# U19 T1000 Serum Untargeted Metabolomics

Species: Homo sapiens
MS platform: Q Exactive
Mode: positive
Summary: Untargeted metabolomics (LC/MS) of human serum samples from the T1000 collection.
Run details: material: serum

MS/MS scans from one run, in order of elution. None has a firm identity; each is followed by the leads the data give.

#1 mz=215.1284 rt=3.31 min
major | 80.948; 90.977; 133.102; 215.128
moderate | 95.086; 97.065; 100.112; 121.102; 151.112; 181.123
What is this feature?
Mass differences fit CH2O2 + H2O to 151.112. Tentative composition C11H19O4+. Much of the strong signal is not assigned to this ion.

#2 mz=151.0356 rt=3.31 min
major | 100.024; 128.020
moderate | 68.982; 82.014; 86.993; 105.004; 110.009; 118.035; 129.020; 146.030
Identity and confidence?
Reads as magnesium adduct ion (MgC5H7N2O2+).

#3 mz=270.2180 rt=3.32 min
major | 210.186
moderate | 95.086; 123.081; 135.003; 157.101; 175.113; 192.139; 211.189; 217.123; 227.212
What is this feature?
Mass differences fit HNCO to 227.212. Likely formula C14H27N3O2 ([M+H]+, ion C14H28N3O2+). This scan alone may not settle the call.

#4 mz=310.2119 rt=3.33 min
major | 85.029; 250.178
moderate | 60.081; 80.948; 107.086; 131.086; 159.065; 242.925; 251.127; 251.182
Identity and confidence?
By mass alone: 131.086 C10H11+, 107.086 C8H11+, 85.029 C4H5O2+. Possible markers: 85.029 (the acylcarnitine marker).

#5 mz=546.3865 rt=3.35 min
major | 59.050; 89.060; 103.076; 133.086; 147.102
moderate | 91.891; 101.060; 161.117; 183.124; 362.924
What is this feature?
Tentative composition C25H56NO11+.
Chance of each structure for C25H52O11 [M+NH4]+: 24% CCCCOCCOCCOCCOCCOCCOCCOCCOCCOCCOCCOC | 76% other

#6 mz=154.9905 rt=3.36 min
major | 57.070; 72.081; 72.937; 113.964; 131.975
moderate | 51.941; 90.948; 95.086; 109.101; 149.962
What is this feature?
Reads as iron adduct ion (FeC4H7N2O+).

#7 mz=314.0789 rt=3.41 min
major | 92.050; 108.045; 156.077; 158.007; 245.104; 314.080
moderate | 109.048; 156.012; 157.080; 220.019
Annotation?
By mass alone: 156.077 C6H10N3O2+, 108.045 C6H6NO+, 92.050 C6H6N+.

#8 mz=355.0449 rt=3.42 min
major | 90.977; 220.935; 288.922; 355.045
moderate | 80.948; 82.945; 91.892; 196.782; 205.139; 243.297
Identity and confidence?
Likely inorganic or metal-containing ion.
